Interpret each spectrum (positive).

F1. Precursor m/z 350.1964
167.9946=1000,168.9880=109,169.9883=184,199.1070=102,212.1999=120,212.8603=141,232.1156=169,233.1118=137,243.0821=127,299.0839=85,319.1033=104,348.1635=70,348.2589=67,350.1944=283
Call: Ion formula C20H32NS2+; adduct and structure open. This scan alone may not settle the call. tR 595 s.

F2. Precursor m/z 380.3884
199.9658=190,200.9689=21,298.3103=1000 (C19H40NO+),299.3138=185,380.3883=152 (C25H50NO+ (precursor))
Call: Likely formula C25H49NO ([M+H]+, ion C25H50NO+). Confidence 0.74. tR 596 s.

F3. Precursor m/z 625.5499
211.0622=67,216.9131=87,308.2949=172 (C20H38NO+),351.2995=243 (C21H39N2O2+),352.2995=93,363.1779=68,369.3113=230 (C21H41N2O3+),370.3080=128,371.3256=1000 (C21H43N2O3+),372.3280=168,387.3260=85,402.0980=124,459.1611=68,607.5404=75 (C37H71N2O4+)
Call: Likely formula C37H72N2O5 ([M+H]+, ion C37H73N2O5+). Likely class: Carboxylic acids and derivatives. Confidence 0.89. tR 597 s.

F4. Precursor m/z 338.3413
167.9940=111,168.9944=59,200.1033=26,214.2155=49 (C13H28NO+),217.1074=21,221.0673=21,222.0051=23,256.2639=1000 (C16H34NO+),257.2671=93,266.1867=24,295.1842=20,336.2478=39,336.3218=65,338.3439=86 (C22H44NO+ (precursor))
Call: Tentatively N-cyclohexylhexadecanamide, CCCCCCCCCCCCCCCC(=O)NC1CCCCC1 or a related isomer (C22H43NO, [M+H]+). This scan alone may not settle the call. Confidence 0.67. tR 595 s.
Candidates for C22H43NO [M+H]+, with the chance of each: N-cyclohexylhexadecanamide, CCCCCCCCCCCCCCCC(=O)NC1CCCCC1, p=67% | something else, p=33%

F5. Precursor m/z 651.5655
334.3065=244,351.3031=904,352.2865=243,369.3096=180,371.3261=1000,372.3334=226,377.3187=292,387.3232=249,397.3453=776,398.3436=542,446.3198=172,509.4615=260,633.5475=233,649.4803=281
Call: Ion formula C39H75N2O5+; adduct and structure open. This scan alone may not settle the call. tR 602 s.

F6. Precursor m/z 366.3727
284.2945=1000 (C18H38NO+),285.2991=132,366.3723=130 (C24H48NO+ (precursor))
Call: Tentatively N-cyclohexyloctadecanamide, CCCCCCCCCCCCCCCCCC(=O)NC1CCCCC1 or a related isomer (C24H47NO, [M+H]+). Confidence 0.66. tR 594 s.
Candidates for C24H47NO [M+H]+, with the chance of each: N-cyclohexyloctadecanamide, CCCCCCCCCCCCCCCCCC(=O)NC1CCCCC1, p=66% | something else, p=34%

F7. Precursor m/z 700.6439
206.0971=73,264.2674=569 (C18H34N+),265.2574=148,282.2781=1000 (C18H36NO+),283.2754=89,300.2903=267 (C18H38NO2+),355.0735=82,364.3524=147,646.6104=160 (C42H80NO3+),647.6202=108,664.6246=321 (C42H82NO4+),665.6231=150,682.6331=382 (C42H84NO5+),683.6380=214
Call: Likely formula C42H85NO6 ([M+H]+, ion C42H86NO6+). Likely class: Sphingolipids. Confidence 0.94. tR 600 s.

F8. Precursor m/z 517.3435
222.0350=46,233.1860=49,251.0458=233 (C12H12O4P+),265.0610=1000 (C13H14O4P+),266.0680=102,278.1025=45,347.1837=44,350.2857=113,377.1892=76,391.2039=397 (C22H32O4P+),392.2038=52,393.2084=57,405.3121=45,515.3491=69
Call: Likely formula C31H49O4P ([M+H]+, ion C31H50O4P+). Likely class: Organic phosphoric acids and derivatives. This scan alone may not settle the call. Confidence 0.87. tR 601 s.
Candidates for C31H49O4P [M+H]+, with the chance of each: CC(C)OP(=O)(Oc1ccc(C(C)(C)C)cc1C(C)(C)C)Oc1ccc(C(C)(C)C)cc1C(C)(C)C (in silico), p=11% | CCCOP(=O)(Oc1ccc(C(C)(C)C)cc1C(C)(C)C)Oc1ccc(C(C)(C)C)cc1C(C)(C)C (in silico), p=5% | something else, p=84%

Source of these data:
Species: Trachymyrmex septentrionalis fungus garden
Instrument: maXis
Study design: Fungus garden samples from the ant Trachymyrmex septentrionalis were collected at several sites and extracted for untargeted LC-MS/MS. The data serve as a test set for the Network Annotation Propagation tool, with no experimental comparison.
Material: fungus garden
Extract: dichloromethane/methanol
Method: C18 reversed phase, ESI, maXis Q-TOF
Project: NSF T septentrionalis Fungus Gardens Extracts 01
